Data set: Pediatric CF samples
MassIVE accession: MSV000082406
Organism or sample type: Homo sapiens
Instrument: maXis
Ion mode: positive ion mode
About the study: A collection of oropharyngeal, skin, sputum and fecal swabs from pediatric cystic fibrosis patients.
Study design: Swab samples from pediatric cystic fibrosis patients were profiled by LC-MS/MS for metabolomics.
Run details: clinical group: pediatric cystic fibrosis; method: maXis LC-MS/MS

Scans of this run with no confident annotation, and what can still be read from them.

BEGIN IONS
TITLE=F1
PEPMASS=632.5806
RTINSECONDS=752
283.262 100 C18H35O2+
347.217 33
319.183 26
284.258 18 C17H34NO2+
226.949 16
348.218 10
299.162 9
309.283 8
345.235 7
632.587 6 C37H78NO6+ (precursor)
320.192 6
305.184 6
281.249 6
630.508 5
END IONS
Tentatively CCCCCCCCCCCCCCCC(=O)OCCOCCOCCOCCOCCCCCCCCCCCCC or a related isomer (C37H74O6, [M+NH4]+). Likely class: Fatty Acyls. A better scan would help confirm this.
Possible structures for C37H74O6 [M+NH4]+ (probability): CCCCCCCCCCCCCCCC(=O)OCCOCCOCCOCCOCCCCCCCCCCCCC 36%; not listed 64%

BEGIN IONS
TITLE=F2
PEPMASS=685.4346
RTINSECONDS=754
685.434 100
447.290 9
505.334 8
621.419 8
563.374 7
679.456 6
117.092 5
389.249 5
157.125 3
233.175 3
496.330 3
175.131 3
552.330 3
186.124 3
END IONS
Ion formula C42H63NaO4P+; adduct and structure open. This ion alone may not settle the call.

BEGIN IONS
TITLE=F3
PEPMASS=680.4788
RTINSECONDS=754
365.135 100
607.389 87 C38H56O4P+
551.326 85 C34H48O4P+
495.264 83 C30H40O4P+
663.453 58 C42H64O4P+
337.102 42
608.391 37
552.333 34 C34H49O4P+•
366.138 26
664.457 25
496.270 23
447.292 12
439.202 9 C26H32O4P+
621.417 8
END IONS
Best ion formula, uncertain: C42H67NO4P+. Likely class: Organic phosphoric acids and derivatives. A better scan would help confirm this.

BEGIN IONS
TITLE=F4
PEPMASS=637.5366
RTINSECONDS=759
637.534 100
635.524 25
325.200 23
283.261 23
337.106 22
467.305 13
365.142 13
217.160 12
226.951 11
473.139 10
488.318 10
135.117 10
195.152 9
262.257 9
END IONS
Fragments with one fitting formula: 135.117 C10H15+.

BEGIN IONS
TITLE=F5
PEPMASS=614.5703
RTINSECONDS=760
309.277 100 C20H37O2+
310.281 24
311.291 18
611.503 11
333.198 7
312.291 5
303.190 5
283.259 4
80.946 4
304.194 4
284.262 4
337.102 3
173.097 3
287.149 3
END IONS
Ion C37H76NO5+, likely [M+NH4]+ of C37H72O5; structure open. A better scan would help confirm this.

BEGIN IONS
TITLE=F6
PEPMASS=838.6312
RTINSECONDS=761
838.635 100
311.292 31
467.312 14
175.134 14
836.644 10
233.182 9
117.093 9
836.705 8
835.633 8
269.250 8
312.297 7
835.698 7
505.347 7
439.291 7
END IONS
Best ion formula, uncertain: C46H89NNaO10+. This ion alone may not settle the call.

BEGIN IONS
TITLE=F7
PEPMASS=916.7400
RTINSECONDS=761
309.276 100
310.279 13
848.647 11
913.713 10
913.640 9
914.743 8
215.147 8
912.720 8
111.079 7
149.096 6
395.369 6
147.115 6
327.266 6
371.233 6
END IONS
Best ion formula, uncertain: C59H98NO6+. A better scan would help confirm this.

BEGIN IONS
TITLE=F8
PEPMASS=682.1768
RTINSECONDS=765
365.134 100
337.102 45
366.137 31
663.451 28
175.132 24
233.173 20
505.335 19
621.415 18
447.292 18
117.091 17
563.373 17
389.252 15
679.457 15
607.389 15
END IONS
Fragments with one fitting formula: 117.091 C6H13O2+.

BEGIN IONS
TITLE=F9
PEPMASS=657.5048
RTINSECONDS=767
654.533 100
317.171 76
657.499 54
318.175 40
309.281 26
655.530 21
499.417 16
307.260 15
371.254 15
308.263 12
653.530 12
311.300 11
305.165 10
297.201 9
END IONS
No annotation.

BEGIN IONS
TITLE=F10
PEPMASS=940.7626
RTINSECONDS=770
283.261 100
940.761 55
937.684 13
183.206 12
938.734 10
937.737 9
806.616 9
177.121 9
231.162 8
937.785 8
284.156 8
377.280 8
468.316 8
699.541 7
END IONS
Unassigned.

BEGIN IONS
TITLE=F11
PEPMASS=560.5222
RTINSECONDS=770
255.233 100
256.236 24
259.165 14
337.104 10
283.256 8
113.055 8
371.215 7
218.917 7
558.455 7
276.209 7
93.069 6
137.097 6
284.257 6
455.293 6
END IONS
Best ion formula, uncertain: C33H70NO5+. A better scan would help confirm this.

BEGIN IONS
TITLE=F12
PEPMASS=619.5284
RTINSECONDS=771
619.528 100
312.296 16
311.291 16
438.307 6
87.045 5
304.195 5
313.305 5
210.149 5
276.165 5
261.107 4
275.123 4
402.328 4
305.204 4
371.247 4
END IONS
Best ion formula, uncertain: C39H71O5+. A better scan would help confirm this.

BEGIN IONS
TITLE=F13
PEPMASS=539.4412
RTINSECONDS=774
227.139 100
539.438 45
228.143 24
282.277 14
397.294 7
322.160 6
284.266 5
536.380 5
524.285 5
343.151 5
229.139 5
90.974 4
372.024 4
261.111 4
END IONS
Formula candidates: C31H59N2O5+ (43% of fragment height).

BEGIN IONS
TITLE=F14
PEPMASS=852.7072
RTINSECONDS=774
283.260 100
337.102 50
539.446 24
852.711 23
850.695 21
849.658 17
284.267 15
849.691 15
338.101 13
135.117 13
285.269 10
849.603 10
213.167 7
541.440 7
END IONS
Fragments with one fitting formula: 135.117 C10H15+.

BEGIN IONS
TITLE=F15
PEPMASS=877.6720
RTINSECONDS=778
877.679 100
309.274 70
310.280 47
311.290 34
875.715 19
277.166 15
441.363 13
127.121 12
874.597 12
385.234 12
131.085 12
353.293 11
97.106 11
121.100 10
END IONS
Fragments with one fitting formula: 131.085 C10H11+.
